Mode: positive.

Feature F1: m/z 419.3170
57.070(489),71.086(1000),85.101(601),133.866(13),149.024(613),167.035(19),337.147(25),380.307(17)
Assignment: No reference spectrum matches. Ranked ion formulas (unconfirmed): C26H43O4+, score 0.54. Top candidate: [M+H]+ of C26H42O4. Assuming C26H43O4+: assigned ions: 149.024 C8H5O3+, 85.101 C6H13+, 71.086 C5H11+, 57.070 C4H9+. Eluted at 11.1 min.

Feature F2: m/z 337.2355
55.055(104) = C4H7+,67.055(260) = C5H7+,69.070(121) = C5H9+,81.070(257) = C6H9+,83.086(128) = C6H11+,93.070(142) = C7H9+,95.086(332) = C7H11+,97.101(129) = C7H13+,109.101(166) = C8H13+,119.086(106) = C9H11+,123.042(108) = C5H8NaO2+,123.117(89) = C9H15+,125.021(203) = C4H6NaO3+,133.065(306) = C9H9O+,159.117(100) = C12H15+,191.001(82),221.114(93) = C11H18NaO3+,221.151(109) = C12H22NaO2+,249.183(691) = C14H26NaO2+ loss of C4H8O2,263.163(154) = C14H24NaO3+ loss of C4H10O,319.226(169),337.235(1000) = C18H34NaO4+ precursor
Assignment: Best ion formula, uncertain: C18H34NaO4+. A better scan would help confirm this. (p = 0.74). Eluted at 11.1 min.

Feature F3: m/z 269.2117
55.018(99) = C3H3O+,55.055(77) = C4H7+,67.055(118) = C5H7+,69.070(51) = C5H9+,81.070(185) = C6H9+,85.101(80) = C6H13+,93.070(87) = C7H9+,95.086(147) = C7H11+,97.101(87) = C7H13+,107.086(69) = C8H11+,109.101(127) = C8H13+,113.096(69) = C7H13O+,121.101(126),123.117(88) = C9H15+,125.096(320) = C8H13O+,135.117(109) = C10H15+,141.127(192) = C9H17O+,155.107(1000) = C9H15O2+,205.195(82) = C15H25+ loss of CH2O2 + H2O,223.206(201) = C15H27O+ loss of CH2O2,233.191(84) = C16H25O+ loss of 2 H2O,251.201(271) = C16H27O2+ loss of H2O
Assignment: A weak lead: FA 16:2;O, C16H28O3, [M+H]+. (p = 0.55). Eluted at 10.9 min.

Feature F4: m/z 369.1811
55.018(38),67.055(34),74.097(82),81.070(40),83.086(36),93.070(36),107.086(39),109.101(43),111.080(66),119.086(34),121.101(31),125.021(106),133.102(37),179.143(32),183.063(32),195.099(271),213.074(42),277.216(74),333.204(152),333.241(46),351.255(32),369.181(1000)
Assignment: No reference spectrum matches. No formula scored well. Precursor loses HCl to 333.204. Low-mass fragments fit 119.086 C9H11+, 111.080 C7H11O+, 109.101 C8H13+, 107.086 C8H11+, 93.070 C7H9+, 83.086 C6H11+, 81.070 C6H9+, 74.097 C4H12N+, 67.055 C5H7+, 55.018 C3H3O+. Eluted at 10.8 min.

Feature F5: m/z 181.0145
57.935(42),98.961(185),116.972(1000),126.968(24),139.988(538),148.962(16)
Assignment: Likely inorganic or metal-containing ion. (p = 0.80). Eluted at 11.1 min.

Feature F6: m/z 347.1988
67.055(444) = C5H7+,71.086(224) = C5H11+,75.000(128) = C3H4Cl+,81.070(91) = C6H9+,83.086(93) = C6H11+,91.054(67) = C7H7+,93.070(103) = C7H9+,95.086(100) = C7H11+,99.081(176) = C6H11O+,105.070(73) = C8H9+,109.101(1000) = C8H13+,119.086(148) = C9H11+,137.096(93) = C9H13O+,147.117(132) = C11H15+,151.112(109) = C10H15O+,155.107(822) = C9H15O2+,173.117(1000) = C9H17O3+,175.089(266) = C9H16ClO+,229.099(115) = C12H18ClO2+,247.110(195) = C12H20ClO3+,275.201(131) = C18H27O2+ loss of H5ClO2,293.211(147) = C18H29O3+ loss of H3ClO
Assignment: Best ion formula, uncertain: C18H32ClO4+. Another ion of the same compound would help confirm this. (p = 0.72). Eluted at 10.6 min.

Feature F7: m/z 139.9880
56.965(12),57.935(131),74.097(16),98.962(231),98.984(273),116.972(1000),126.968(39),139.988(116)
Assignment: Likely inorganic or metal-containing ion. (p = 0.80). Eluted at 10.6 min.

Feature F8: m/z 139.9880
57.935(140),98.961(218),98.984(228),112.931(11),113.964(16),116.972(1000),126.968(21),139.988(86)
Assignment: Likely inorganic or metal-containing ion. (p = 0.80). Eluted at 10.7 min.

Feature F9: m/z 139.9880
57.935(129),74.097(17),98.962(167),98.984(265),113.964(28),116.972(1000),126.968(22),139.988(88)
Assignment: Likely inorganic or metal-containing ion. (p = 0.80). Eluted at 11.1 min.

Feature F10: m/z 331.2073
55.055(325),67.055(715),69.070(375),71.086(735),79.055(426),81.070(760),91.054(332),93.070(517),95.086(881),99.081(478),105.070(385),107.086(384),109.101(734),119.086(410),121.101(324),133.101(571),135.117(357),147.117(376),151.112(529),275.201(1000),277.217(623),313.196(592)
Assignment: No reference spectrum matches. No formula scored well. Precursor loses H2O to 313.196. Low-mass fragments fit 151.112 C10H15O+, 147.117 C11H15+, 135.117 C10H15+, 119.086 C9H11+, 109.101 C8H13+, 107.086 C8H11+, 105.070 C8H9+, 99.081 C6H11O+, 95.086 C7H11+, 93.070 C7H9+, 91.054 C7H7+, 81.070 C6H9+, 79.055 C6H7+, 71.086 C5H11+, 69.070 C5H9+, 67.055 C5H7+, 55.055 C4H7+. Eluted at 10.6 min.

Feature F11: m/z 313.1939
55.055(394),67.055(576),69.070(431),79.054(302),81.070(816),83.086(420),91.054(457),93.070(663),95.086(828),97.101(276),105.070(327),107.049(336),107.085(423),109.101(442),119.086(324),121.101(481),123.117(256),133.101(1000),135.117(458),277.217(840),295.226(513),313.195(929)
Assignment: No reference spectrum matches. No formula scored well. Precursor loses HCl to 277.217. Low-mass fragments fit 135.117 C10H15+, 123.117 C9H15+, 119.086 C9H11+, 109.101 C8H13+, 107.085 C8H11+, 107.049 C7H7O+, 105.070 C8H9+, 97.101 C7H13+, 95.086 C7H11+, 93.070 C7H9+, 91.054 C7H7+, 83.086 C6H11+, 81.070 C6H9+, 79.054 C6H7+, 69.070 C5H9+, 67.055 C5H7+, 55.055 C4H7+. Eluted at 10.7 min.

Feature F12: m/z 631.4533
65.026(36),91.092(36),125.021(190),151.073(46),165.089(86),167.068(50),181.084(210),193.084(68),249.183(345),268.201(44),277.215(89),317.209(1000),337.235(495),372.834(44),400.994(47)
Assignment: Best ion formula, uncertain: C33H63N2O9+. Another ion of the same compound would help confirm this. Eluted at 11.3 min.

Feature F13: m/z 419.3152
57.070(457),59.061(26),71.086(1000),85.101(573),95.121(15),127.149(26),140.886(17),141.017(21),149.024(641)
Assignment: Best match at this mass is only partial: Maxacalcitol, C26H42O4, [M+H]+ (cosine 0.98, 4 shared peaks). Ranked ion formulas (unconfirmed): C26H43O4+, score 0.62. Top candidate: [M+H]+ of C26H42O4. Assuming C26H43O4+: peaks explained: 149.024 C8H5O3+, 85.101 C6H13+, 71.086 C5H11+, 57.070 C4H9+. Eluted at 11.2 min.

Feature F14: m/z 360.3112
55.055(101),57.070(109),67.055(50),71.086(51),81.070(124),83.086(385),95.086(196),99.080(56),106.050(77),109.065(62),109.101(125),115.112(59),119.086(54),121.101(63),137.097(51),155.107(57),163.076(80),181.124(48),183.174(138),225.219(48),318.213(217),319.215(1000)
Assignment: Best ion formula, uncertain: C20H42NO4+. Another ion of the same compound would help confirm this. Much of the strong signal is not assigned to this ion. Eluted at 11.3 min.

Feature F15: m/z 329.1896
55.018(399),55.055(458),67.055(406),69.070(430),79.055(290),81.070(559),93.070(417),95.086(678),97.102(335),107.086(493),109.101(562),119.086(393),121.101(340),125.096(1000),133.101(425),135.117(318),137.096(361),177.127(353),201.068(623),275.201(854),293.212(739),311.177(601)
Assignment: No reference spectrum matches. No formula scored well. Low-mass fragments fit 137.096 C9H13O+, 135.117 C10H15+, 125.096 C8H13O+, 119.086 C9H11+, 109.101 C8H13+, 107.086 C8H11+, 97.102 C7H13+, 95.086 C7H11+, 93.070 C7H9+, 81.070 C6H9+, 79.055 C6H7+, 69.070 C5H9+, 67.055 C5H7+, 55.055 C4H7+, 55.018 C3H3O+. Eluted at 10.9 min.

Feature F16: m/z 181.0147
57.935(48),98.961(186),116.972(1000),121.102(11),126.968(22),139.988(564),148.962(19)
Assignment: Likely inorganic or metal-containing ion. (p = 0.80). Eluted at 10.8 min.

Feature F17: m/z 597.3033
55.055(56) = C4H7+,57.034(36),67.055(123) = C5H7+,69.070(98) = C5H9+,79.055(22),81.070(189) = C6H9+,83.086(80) = C6H11+,91.054(32),93.070(54) = C7H9+,95.086(170) = C7H11+,97.101(51) = C7H13+,105.070(30),107.086(42) = C8H11+,109.101(70) = C8H13+,121.101(52),123.117(35),133.101(32),135.117(34),137.133(23),147.117(23),263.237(32),337.274(1000) = C21H37O3+
Assignment: Probably LPI 18:2, C27H49O12P, as [M+H]+. (p = 0.84). Eluted at 11.1 min.

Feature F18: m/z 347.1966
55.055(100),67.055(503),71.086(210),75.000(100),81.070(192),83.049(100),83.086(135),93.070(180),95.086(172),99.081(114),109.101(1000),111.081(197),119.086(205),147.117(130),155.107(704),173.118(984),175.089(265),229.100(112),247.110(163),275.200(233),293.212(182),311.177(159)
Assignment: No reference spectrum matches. Ranked ion formulas (unconfirmed): C19H27N2O4+, score 0.28. Low-mass fragments fit 173.118 C9H17O3+, 155.107 C9H15O2+, 147.117 C11H15+, 119.086 C9H11+, 111.081 C7H11O+, 109.101 C8H13+, 99.081 C6H11O+, 95.086 C7H11+, 93.070 C7H9+, 83.086 C6H11+, 83.049 C5H7O+, 81.070 C6H9+, 71.086 C5H11+, 67.055 C5H7+, 55.055 C4H7+. Eluted at 10.7 min.

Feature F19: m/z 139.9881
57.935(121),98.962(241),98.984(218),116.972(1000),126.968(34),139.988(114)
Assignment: Likely inorganic or metal-containing ion. (p = 0.80). Eluted at 10.9 min.

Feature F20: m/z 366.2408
55.055(62) = C4H7+,67.055(119) = C5H7+,69.070(86) = C5H9+,79.055(77) = C6H7+,81.070(152) = C6H9+,83.086(57) = C6H11+,93.070(149) = C7H9+,95.086(253) = C7H11+,107.086(123) = C8H11+,109.101(132) = C8H13+,119.086(81) = C9H11+,121.101(143),133.101(122),135.117(136) = C10H15+,147.117(74) = C11H15+,149.133(77) = C11H17+,161.133(70) = C12H17+,241.196(83),259.206(120),277.217(569),295.183(115) = C18H28ClO+ loss of H9NO3,313.193(1000) = C18H30ClO2+ loss of 2 H2O + NH3
Assignment: Best ion formula, uncertain: C18H37ClNO4+. (p = 0.74). Eluted at 10.7 min.

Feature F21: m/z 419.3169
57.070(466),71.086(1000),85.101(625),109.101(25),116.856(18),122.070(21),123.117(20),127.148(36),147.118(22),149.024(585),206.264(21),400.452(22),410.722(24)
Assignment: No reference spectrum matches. Ranked ion formulas (unconfirmed): C26H43O4+, score 0.67. Assuming C26H43O4+: fragments: 149.024 C8H5O3+, 85.101 C6H13+, 71.086 C5H11+, 57.070 C4H9+. Eluted at 10.8 min.

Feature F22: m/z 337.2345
55.055(52) = C4H7+,67.055(139) = C5H7+,69.070(99) = C5H9+,79.055(58) = C6H7+,80.023(42),81.070(216) = C6H9+,83.086(92) = C6H11+,93.070(73) = C7H9+,95.086(184) = C7H11+,107.086(68) = C8H11+,109.101(88) = C8H13+,121.101(59),125.021(338) = C4H6NaO3+,139.037(44) = C5H8NaO3+,165.089(351) = C8H14NaO2+,179.105(43) = C9H16NaO2+,181.084(64) = C8H14NaO3+,193.083(55) = C9H14NaO3+,195.099(66) = C9H16NaO3+,249.183(1000) = C14H26NaO2+ loss of C4H8O2,319.225(84) = C18H32NaO3+ loss of H2O,337.235(302) = C18H34NaO4+ precursor
Assignment: Best ion formula, uncertain: C18H34NaO4+. Another ion of the same compound would help confirm this. (p = 0.50). Eluted at 11.3 min.

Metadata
Instrument: Q Exactive
Study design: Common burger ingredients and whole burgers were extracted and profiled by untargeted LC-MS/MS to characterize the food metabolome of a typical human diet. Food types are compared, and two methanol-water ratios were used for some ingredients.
This injection: extract: methanol-water 1:1; material: Pickles; method: reverse phase C18, positive ESI, Q Exactive
Data set: Burger ingredients common human diet
Repository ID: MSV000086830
